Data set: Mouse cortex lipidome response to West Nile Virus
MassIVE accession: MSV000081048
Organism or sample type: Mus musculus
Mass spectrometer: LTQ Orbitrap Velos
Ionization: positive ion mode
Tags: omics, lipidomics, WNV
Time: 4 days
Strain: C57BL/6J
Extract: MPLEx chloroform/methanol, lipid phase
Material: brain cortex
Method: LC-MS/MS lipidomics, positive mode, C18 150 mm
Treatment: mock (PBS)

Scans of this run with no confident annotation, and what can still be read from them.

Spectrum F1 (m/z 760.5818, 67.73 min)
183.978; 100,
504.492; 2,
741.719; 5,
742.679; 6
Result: Ion formula C42H83NO8P+; adduct and structure open. This scan alone may not settle the call.

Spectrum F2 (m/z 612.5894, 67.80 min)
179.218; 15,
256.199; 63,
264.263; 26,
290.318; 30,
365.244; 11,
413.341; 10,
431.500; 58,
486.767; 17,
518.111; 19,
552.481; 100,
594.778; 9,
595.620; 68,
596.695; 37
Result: Best ion formula, uncertain: C38H78NO4+. This scan alone may not settle the call.

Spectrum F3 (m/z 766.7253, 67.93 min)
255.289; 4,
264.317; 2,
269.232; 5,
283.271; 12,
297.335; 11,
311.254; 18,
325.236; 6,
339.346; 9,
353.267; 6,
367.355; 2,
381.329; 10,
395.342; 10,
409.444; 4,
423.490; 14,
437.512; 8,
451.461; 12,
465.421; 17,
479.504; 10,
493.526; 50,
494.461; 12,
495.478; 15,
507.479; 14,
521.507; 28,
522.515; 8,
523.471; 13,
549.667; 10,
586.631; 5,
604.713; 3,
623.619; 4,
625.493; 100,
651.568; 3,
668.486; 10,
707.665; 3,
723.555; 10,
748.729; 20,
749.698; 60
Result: Best ion formula, uncertain: C48H96NO5+.

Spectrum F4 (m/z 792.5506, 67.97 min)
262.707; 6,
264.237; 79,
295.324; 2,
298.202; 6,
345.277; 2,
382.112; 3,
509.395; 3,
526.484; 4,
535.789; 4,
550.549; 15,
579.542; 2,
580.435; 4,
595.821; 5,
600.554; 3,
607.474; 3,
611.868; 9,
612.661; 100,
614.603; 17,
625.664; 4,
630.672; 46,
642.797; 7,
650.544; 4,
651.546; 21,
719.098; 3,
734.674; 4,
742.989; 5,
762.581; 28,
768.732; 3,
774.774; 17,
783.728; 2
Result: Best ion formula, uncertain: C45H79NO8P+. Much of the strong signal is not assigned to this ion.

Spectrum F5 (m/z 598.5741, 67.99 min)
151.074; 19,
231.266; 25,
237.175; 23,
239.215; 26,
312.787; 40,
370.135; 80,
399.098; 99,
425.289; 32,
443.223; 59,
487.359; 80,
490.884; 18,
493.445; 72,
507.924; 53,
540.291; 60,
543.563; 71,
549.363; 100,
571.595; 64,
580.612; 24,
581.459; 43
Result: Best ion formula, uncertain: C37H76NO4+. This scan alone may not settle the call.

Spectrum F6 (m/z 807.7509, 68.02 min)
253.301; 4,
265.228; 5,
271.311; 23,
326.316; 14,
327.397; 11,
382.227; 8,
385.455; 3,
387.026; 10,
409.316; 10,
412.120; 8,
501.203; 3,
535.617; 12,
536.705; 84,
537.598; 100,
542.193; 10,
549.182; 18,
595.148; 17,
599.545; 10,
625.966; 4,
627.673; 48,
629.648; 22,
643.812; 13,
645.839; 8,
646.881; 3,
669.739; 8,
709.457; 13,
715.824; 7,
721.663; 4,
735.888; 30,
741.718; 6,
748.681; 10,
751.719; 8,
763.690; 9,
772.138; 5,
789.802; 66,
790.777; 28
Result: Best ion formula, uncertain: C50H99N2O5+. Another ion of the same compound would help confirm this.

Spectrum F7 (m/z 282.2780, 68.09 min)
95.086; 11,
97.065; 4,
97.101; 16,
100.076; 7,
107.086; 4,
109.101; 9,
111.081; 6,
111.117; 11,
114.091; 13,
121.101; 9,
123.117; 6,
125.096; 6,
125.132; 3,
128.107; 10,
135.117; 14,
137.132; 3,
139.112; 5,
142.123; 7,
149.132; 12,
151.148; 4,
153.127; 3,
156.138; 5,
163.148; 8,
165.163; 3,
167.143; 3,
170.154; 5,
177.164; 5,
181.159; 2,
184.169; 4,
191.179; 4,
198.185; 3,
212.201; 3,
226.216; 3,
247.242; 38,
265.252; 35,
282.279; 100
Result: A weak lead: FA 18:1 amide, C18H35NO, [M+H]+.
Peaks: m/z 95.086 C7H11+; m/z 97.065 C6H9O+; m/z 97.101 C7H13+; m/z 100.076 C5H10NO+; m/z 107.086 C8H11+; m/z 109.101 C8H13+; m/z 111.081 C7H11O+; m/z 111.117 C8H15+; m/z 114.091 C6H12NO+; m/z 121.101 C9H13+; m/z 123.117 C9H15+; m/z 125.096 C8H13O+; m/z 125.132 C9H17+; m/z 128.107 C7H14NO+; m/z 135.117 C10H15+; m/z 137.132 C10H17+; m/z 139.112 C9H15O+; m/z 142.123 C8H16NO+; m/z 149.132 C11H17+; m/z 151.148 C11H19+; m/z 153.127 C10H17O+; m/z 156.138 C9H18NO+; m/z 165.163 C12H21+; m/z 167.143 C11H19O+; m/z 170.154 C10H20NO+; m/z 181.159 C12H21O+; m/z 184.169 C11H22NO+ loss of C7H14; m/z 198.185 C12H24NO+ loss of C6H12; m/z 212.201 C13H26NO+ loss of C5H10; m/z 226.216 C14H28NO+ loss of C4H8; m/z 247.242 C18H31+ loss of H2O + NH3; m/z 265.252 C18H33O+ loss of NH3; m/z 282.279 C18H36NO+ (precursor)

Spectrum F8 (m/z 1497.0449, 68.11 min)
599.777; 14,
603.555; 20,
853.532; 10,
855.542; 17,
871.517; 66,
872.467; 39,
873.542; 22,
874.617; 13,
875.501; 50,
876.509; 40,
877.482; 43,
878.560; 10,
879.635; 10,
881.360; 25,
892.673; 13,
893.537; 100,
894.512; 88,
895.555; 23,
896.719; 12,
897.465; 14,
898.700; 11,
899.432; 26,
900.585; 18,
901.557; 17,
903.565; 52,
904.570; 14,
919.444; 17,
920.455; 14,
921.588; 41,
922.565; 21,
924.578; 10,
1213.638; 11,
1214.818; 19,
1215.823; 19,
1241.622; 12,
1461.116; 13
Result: Best ion formula, uncertain: C83H152NO17P2+. Much of the strong signal is not assigned to this ion.

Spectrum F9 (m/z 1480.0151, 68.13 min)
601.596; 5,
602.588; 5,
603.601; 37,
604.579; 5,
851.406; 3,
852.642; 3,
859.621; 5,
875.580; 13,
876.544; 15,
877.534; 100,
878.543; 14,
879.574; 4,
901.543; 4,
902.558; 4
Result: Best ion formula, uncertain: C81H150NaO17P2+. This scan alone may not settle the call. Much of the strong signal is not assigned to this ion.

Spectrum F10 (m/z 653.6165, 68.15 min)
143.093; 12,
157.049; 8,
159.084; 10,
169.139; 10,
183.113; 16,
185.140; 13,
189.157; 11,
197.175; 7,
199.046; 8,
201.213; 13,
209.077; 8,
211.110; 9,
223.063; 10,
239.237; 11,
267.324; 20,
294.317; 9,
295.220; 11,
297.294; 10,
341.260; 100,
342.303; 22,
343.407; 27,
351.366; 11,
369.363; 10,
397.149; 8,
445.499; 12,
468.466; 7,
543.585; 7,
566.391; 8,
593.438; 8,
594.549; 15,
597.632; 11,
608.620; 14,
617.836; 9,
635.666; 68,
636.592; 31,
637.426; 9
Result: Best ion formula, uncertain: C40H81N2O4+.

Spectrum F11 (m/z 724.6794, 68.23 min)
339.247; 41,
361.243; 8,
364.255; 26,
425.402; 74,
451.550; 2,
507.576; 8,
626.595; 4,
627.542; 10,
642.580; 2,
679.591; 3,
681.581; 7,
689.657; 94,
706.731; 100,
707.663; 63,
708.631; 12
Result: Best ion formula, uncertain: C45H90NO5+. Much of the strong signal is not assigned to this ion.

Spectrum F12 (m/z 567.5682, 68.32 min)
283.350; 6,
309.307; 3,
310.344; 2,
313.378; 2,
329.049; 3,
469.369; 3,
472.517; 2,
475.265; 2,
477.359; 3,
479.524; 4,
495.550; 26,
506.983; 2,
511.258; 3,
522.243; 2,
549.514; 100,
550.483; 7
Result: Best ion formula, uncertain: C37H75O3+. This scan alone may not settle the call.

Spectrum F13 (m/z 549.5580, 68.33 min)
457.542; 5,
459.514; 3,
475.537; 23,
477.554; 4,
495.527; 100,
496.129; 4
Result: Likely inorganic or metal-containing ion.

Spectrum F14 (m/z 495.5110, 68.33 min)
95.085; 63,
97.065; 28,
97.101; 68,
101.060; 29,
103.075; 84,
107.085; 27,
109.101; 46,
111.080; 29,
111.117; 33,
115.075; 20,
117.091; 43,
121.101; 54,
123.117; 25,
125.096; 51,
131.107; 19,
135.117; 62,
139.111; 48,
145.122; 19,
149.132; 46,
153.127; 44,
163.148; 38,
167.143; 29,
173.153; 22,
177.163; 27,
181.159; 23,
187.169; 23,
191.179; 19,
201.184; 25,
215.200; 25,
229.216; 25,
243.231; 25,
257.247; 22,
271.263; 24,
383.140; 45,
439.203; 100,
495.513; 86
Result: Best ion formula, uncertain: C33H67O2+.
Peaks: m/z 95.085 C7H11+; m/z 97.065 C6H9O+; m/z 97.101 C7H13+; m/z 101.060 C5H9O2+; m/z 103.075 C5H11O2+; m/z 107.085 C8H11+; m/z 109.101 C8H13+; m/z 111.080 C7H11O+; m/z 111.117 C8H15+; m/z 115.075 C6H11O2+; m/z 117.091 C6H13O2+; m/z 121.101 C9H13+; m/z 123.117 C9H15+; m/z 125.096 C8H13O+; m/z 131.107 C7H15O2+; m/z 135.117 C10H15+; m/z 139.111 C9H15O+; m/z 145.122 C8H17O2+; m/z 149.132 C11H17+; m/z 153.127 C10H17O+; m/z 163.148 C12H19+; m/z 167.143 C11H19O+; m/z 173.153 C10H21O2+; m/z 177.163 C13H21+; m/z 181.159 C12H21O+; m/z 187.169 C11H23O2+; m/z 191.179 C14H23+; m/z 201.184 C12H25O2+; m/z 215.200 C13H27O2+; m/z 229.216 C14H29O2+; m/z 243.231 C15H31O2+; m/z 257.247 C16H33O2+; m/z 271.263 C17H35O2+; m/z 495.513 C33H67O2+ (precursor)

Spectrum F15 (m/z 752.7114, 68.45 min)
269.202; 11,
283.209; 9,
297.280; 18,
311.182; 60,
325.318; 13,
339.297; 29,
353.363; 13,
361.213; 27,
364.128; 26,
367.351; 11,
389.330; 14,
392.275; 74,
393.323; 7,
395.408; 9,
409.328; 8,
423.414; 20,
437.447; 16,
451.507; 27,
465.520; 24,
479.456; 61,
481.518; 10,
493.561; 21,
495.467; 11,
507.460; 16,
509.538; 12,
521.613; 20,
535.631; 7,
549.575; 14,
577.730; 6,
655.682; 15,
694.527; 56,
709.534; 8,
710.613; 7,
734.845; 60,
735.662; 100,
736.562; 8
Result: Best ion formula, uncertain: C47H94NO5+. This scan alone may not settle the call.

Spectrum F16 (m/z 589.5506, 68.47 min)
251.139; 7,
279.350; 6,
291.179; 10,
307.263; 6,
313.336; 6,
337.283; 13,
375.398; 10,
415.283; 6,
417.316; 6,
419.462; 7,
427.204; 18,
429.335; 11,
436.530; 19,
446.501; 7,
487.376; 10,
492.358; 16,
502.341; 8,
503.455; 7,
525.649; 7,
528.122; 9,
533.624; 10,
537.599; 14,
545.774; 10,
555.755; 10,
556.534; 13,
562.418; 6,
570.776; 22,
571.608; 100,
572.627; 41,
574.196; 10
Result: Best ion formula, uncertain: C37H74NaO3+. Another ion of the same compound would help confirm this.
